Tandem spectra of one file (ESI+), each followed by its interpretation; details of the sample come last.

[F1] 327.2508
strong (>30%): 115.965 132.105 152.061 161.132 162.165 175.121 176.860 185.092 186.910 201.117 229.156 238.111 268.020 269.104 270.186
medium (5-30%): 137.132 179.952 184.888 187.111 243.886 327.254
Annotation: Fragments with one fitting formula: 137.132 C10H17+. Formula: undetermined. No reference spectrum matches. Retention time: 9.2 min. CE 15.

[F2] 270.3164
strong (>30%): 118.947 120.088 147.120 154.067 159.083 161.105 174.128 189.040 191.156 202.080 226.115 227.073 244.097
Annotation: Ion formula probably C18H40N+. This scan alone may not settle the call. Much of the strong signal is not assigned to this ion. The spectrum may be mixed. Retention time: 8.4 min. CE 15.

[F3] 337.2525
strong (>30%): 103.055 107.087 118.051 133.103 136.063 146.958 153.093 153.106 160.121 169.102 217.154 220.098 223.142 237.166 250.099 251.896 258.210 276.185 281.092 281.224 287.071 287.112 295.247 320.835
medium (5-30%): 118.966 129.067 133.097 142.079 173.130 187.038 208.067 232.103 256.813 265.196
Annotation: Ion formula probably C24H33O+. This ion alone may not settle the call. Much of the strong signal is not assigned to this ion. Retention time: 7.5 min. CE 15.

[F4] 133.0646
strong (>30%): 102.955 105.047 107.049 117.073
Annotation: Ion formula probably C9H9O+. The spectrum may be mixed. Retention time: 8.3 min. CE 15.

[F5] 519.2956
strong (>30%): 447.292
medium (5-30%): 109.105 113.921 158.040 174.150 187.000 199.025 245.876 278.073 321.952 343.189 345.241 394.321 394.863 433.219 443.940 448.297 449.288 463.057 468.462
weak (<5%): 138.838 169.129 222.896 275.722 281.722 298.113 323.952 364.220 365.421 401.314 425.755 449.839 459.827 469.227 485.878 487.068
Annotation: Ion formula probably C27H44NaO8+. This scan alone may not settle the call. Retention time: 7.2 min. CE 15.

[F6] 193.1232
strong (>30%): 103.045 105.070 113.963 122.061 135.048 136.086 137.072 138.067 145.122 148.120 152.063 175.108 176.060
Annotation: Ion formula probably C12H17O2+. May be an in-source fragment. Much of the strong signal is not assigned to this ion. Retention time: 7.5 min. CE 15.

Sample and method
Instrument: Waters SYNAPT G2-S
